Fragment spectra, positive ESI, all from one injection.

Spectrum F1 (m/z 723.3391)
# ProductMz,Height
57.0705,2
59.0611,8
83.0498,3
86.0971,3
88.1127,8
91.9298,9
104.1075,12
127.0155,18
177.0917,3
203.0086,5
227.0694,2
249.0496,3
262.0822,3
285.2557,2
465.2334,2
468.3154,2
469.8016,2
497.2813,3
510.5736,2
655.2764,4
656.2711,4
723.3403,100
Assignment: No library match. No formula scored well. Neutral losses: C5H8 to 655.2764. Small ions: 104.1075 C5H14NO+, 88.1127 C5H14N+, 86.0971 C5H12N+, 59.0611 C2H7N2+, 57.0705 C4H9+. Possible markers: 104.1075 (choline), 86.0971 (leucine or isoleucine immonium). tR 295 s.

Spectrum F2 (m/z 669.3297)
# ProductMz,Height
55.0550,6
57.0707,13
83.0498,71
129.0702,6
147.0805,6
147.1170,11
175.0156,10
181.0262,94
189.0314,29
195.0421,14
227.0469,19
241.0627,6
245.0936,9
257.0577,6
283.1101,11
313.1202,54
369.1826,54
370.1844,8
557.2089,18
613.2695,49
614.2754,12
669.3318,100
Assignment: Ion C34H55O9P2+, likely [M+H]+ of C34H54O9P2; structure open. Confidence 0.84. tR 298 s.
Peaks:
55.0550 = C4H7+
57.0707 = C4H9+
83.0498 = C5H7O+
129.0702 = C10H9+
147.0805 = C10H11O+
147.1170 = C11H15+
175.0156 = C6H8O4P+
181.0262 = C5H10O5P+
189.0314 = C7H10O4P+
195.0421 = C6H12O5P+
227.0469 = C10H12O4P+
241.0627 = C11H14O4P+
245.0936 = C11H18O4P+
257.0577 = C11H14O5P+
283.1101 = C14H20O4P+
313.1202 = C15H22O5P+
369.1826 = C19H30O5P+
557.2089 = C26H39O9P2+
613.2695 = C30H47O9P2+
669.3318 = C34H55O9P2+ (precursor)
Candidates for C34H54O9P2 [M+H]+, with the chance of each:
COP(=O)(OCC1(CO)COP(=O)(Oc2ccc(C(C)(C)C)cc2C(C)(C)C)OC1)Oc1ccc(C(C)(C)C)cc1C(C)(C)C (in silico) 0.19
other 0.81

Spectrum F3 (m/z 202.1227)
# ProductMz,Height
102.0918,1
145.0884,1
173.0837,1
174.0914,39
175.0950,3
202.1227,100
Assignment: [M+H]+ of C13H15NO; best candidate, uncertain: 6-ethoxy-2,4-dimethylquinoline, CCOc1ccc2nc(C)cc(C)c2c1. Likely class: Quinolines and derivatives. Confidence 0.67. tR 299 s.
Peaks:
174.0914 = C11H12NO+
202.1227 = C13H16NO+ (precursor)
Candidates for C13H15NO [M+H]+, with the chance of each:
6-ethoxy-2,4-dimethylquinoline, CCOc1ccc2nc(C)cc(C)c2c1 0.67
other 0.33

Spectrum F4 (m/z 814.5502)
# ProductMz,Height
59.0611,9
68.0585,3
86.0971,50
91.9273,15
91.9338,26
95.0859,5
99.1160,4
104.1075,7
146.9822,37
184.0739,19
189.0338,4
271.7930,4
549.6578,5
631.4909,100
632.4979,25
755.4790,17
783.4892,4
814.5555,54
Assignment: Probably PC 34:1;O2, C42H82NO10P, as [M+Na]+. Confidence 0.77. tR 299 s.
Peaks:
86.0971 = C5H12N+
95.0859 = C7H11+
104.1075 = C5H14NO+
146.9822 = C2H5NaO4P+
814.5555 = C42H82NNaO10P+ (precursor)

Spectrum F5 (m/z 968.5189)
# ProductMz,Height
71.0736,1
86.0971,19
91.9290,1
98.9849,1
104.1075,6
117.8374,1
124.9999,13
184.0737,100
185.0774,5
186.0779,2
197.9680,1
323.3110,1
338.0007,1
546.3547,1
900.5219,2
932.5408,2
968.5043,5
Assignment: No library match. No formula scored well. Small ions: 104.1075 C5H14NO+, 86.0971 C5H12N+. tR 302 s.

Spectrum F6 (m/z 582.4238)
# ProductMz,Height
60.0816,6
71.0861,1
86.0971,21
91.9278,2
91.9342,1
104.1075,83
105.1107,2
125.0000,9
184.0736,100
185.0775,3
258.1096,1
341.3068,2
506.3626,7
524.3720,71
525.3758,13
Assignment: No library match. No formula scored well. Small ions: 104.1075 C5H14NO+, 86.0971 C5H12N+, 60.0816 C3H10N+. Possible markers: 104.1075 (choline). tR 302 s.

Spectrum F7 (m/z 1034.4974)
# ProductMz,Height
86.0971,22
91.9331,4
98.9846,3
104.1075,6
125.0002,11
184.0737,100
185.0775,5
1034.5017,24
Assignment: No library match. No formula scored well. Small ions: 104.1075 C5H14NO+, 86.0971 C5H12N+. tR 303 s.

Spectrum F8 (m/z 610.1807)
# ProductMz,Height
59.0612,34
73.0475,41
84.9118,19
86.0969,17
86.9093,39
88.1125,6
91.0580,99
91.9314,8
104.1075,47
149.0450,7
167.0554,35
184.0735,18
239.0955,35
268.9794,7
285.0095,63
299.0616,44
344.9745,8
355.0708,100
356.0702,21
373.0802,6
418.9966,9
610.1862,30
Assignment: Reads as siloxane background ion. Confidence 0.95. tR 303 s.

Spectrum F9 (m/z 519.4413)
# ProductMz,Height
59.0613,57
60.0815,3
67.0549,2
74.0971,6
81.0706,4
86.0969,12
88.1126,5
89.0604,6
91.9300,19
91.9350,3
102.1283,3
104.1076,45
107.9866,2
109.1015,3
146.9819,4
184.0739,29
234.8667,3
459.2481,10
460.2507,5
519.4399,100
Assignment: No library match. No formula scored well. Small ions: 104.1076 C5H14NO+, 102.1283 C6H16N+, 89.0604 C4H9O2+, 88.1126 C5H14N+, 86.0969 C5H12N+, 81.0706 C6H9+, 74.0971 C4H12N+, 60.0815 C3H10N+, 59.0613 C2H7N2+. Possible markers: 104.1076 (choline). tR 305 s.

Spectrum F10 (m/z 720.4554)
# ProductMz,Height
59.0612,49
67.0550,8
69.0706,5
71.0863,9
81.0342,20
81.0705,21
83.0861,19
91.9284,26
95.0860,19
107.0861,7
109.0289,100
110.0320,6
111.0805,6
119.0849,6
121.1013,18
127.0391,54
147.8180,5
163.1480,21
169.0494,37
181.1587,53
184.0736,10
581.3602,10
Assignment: Ion C36H66NO13+, likely [M+NH4]+ of C36H62O13; structure open. Confidence 0.77. tR 305 s.
Peaks:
67.0550 = C5H7+
69.0706 = C5H9+
71.0863 = C5H11+
81.0342 = C5H5O+
81.0705 = C6H9+
83.0861 = C6H11+
95.0860 = C7H11+
107.0861 = C8H11+
109.0289 = C6H5O2+
111.0805 = C7H11O+
121.1013 = C9H13+
127.0391 = C6H7O3+
163.1480 = C12H19+
169.0494 = C8H9O4+
181.1587 = C12H21O+

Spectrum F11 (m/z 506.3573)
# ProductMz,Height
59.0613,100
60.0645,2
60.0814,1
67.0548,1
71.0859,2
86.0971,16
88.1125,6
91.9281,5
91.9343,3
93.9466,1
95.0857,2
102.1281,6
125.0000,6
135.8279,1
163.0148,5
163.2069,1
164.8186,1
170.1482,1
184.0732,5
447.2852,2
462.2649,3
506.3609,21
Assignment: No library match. No formula scored well. Small ions: 102.1281 C6H16N+, 88.1125 C5H14N+, 86.0971 C5H12N+, 59.0613 C2H7N2+. tR 306 s.

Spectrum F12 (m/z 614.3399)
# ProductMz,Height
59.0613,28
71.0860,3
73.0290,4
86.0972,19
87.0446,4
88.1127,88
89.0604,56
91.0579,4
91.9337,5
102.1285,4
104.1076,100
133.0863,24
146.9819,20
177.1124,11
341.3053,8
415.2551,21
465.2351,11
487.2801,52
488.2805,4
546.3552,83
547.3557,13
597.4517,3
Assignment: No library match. No formula scored well. Small ions: 104.1076 C5H14NO+, 89.0604 C4H9O2+, 88.1127 C5H14N+, 86.0972 C5H12N+, 59.0613 C2H7N2+. Possible markers: 104.1076 (choline), 89.0604 (polyethylene glycol unit), 86.0972 (leucine or isoleucine immonium). tR 307 s.

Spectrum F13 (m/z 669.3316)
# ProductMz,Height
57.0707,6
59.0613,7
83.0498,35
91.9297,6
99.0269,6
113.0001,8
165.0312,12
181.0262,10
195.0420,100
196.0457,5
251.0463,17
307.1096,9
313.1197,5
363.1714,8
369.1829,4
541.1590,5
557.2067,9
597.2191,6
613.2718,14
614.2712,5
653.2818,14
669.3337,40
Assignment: Ion C34H55O9P2+, likely [M+H]+ of C34H54O9P2; structure open. This scan alone may not settle the call. Confidence 0.79. tR 308 s.
Peaks:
57.0707 = C4H9+
83.0498 = C5H7O+
113.0001 = CH6O4P+
165.0312 = C5H10O4P+
181.0262 = C5H10O5P+
195.0420 = C6H12O5P+
313.1197 = C15H22O5P+
557.2067 = C26H39O9P2+
613.2718 = C30H47O9P2+
669.3337 = C34H55O9P2+ (precursor)
Candidates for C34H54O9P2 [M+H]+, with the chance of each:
COP(=O)(OCC1(CO)COP(=O)(Oc2ccc(C(C)(C)C)cc2C(C)(C)C)OC1)Oc1ccc(C(C)(C)C)cc1C(C)(C)C (in silico) 0.15
other 0.85

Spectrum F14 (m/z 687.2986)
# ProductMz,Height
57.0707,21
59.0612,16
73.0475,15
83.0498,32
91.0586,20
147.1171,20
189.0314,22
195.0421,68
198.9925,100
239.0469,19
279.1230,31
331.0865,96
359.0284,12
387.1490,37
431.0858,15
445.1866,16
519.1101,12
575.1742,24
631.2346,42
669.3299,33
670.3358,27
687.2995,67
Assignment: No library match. No formula scored well. Small ions: 147.1171 C11H15+, 59.0612 C2H7N2+, 57.0707 C4H9+. tR 311 s.

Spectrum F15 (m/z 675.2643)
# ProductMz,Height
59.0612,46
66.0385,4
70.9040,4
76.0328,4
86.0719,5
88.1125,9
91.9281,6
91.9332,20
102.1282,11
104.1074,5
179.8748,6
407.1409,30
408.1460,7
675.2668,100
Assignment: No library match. No formula scored well. Small ions: 104.1074 C5H14NO+, 102.1282 C6H16N+, 88.1125 C5H14N+, 59.0612 C2H7N2+. tR 311 s.

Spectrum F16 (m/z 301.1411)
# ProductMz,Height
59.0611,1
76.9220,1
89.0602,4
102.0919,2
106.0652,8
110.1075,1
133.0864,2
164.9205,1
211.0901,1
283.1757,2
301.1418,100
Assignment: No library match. No formula scored well. Small ions: 106.0652 C7H8N+, 89.0602 C4H9O2+, 59.0611 C2H7N2+. Possible markers: 89.0602 (polyethylene glycol unit). tR 312 s.

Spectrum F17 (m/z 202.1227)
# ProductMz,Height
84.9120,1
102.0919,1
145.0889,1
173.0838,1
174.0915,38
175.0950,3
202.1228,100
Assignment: [M+H]+ of C13H15NO; best candidate, uncertain: 6-ethoxy-2,4-dimethylquinoline, CCOc1ccc2nc(C)cc(C)c2c1. Confidence 0.66. tR 318 s.
Peaks:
174.0915 = C11H12NO+
202.1228 = C13H16NO+ (precursor)
Candidates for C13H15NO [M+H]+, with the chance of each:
6-ethoxy-2,4-dimethylquinoline, CCOc1ccc2nc(C)cc(C)c2c1 0.66
other 0.34

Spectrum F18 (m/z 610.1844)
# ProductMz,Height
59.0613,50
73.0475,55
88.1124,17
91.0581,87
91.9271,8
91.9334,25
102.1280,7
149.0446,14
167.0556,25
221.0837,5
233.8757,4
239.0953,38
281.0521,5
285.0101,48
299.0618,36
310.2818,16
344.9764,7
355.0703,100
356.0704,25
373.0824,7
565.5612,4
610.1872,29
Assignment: Reads as siloxane background ion. Confidence 0.95. tR 323 s.

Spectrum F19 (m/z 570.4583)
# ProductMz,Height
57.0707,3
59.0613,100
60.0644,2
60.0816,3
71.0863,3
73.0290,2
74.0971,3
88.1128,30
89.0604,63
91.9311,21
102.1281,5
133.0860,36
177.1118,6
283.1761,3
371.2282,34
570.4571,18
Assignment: Ion formula probably C29H64NO9+. This spectrum alone may not be enough to confirm it. Confidence 0.82. tR 323 s.
Peaks:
89.0604 = C4H9O2+
133.0860 = C6H13O3+
177.1118 = C8H17O4+
371.2282 = C16H35O9+
570.4571 = C29H64NO9+ (precursor)

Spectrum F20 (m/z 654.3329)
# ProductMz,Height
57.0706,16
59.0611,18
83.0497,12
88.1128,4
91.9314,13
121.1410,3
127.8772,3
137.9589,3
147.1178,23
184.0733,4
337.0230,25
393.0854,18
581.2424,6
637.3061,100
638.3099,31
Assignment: [M+NH4]+ of C33H50O8P2; best candidate, uncertain: CC(C)(C)c1ccc(OP2(=O)OCC3(CO2)COP(=O)(Oc2ccc(C(C)(C)C)cc2C(C)(C)C)OC3)c(C(C)(C)C)c1. Confidence 0.61. tR 325 s.
Peaks:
57.0706 = C4H9+
83.0497 = C5H7O+
147.1178 = C11H15+
393.0854 = C15H23O8P2+
581.2424 = C29H43O8P2+
637.3061 = C33H51O8P2+
Candidates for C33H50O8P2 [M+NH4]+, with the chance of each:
CC(C)(C)c1ccc(OP2(=O)OCC3(CO2)COP(=O)(Oc2ccc(C(C)(C)C)cc2C(C)(C)C)OC3)c(C(C)(C)C)c1 0.61
other 0.39

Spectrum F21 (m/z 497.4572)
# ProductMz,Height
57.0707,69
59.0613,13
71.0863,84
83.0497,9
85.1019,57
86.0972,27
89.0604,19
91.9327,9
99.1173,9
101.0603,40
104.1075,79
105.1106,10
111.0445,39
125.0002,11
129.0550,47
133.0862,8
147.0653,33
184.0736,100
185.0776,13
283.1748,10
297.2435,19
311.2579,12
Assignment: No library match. No formula scored well. Small ions: 104.1075 C5H14NO+, 99.1173 C7H15+, 89.0604 C4H9O2+, 86.0972 C5H12N+, 85.1019 C6H13+, 71.0863 C5H11+, 59.0613 C2H7N2+, 57.0707 C4H9+. Possible markers: 104.1075 (choline), 89.0604 (polyethylene glycol unit). tR 325 s.

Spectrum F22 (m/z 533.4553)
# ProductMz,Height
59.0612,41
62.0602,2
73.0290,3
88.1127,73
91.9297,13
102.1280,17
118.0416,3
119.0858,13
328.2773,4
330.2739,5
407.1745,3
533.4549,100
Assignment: The ion is C32H62NaO4+. This ion alone may not settle the call. Some main peaks are unassigned, so the spectrum may be mixed. tR 325 s.

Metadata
Organism or sample type: Homo sapiens
MS platform: Q-Exactive
Study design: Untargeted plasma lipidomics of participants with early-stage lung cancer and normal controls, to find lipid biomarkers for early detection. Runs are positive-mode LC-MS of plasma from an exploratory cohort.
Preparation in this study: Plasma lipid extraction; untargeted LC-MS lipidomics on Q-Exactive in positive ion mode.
Clinical group: normal control
Material: plasma
Method: positive mode LC-MS, Q-Exactive
Title: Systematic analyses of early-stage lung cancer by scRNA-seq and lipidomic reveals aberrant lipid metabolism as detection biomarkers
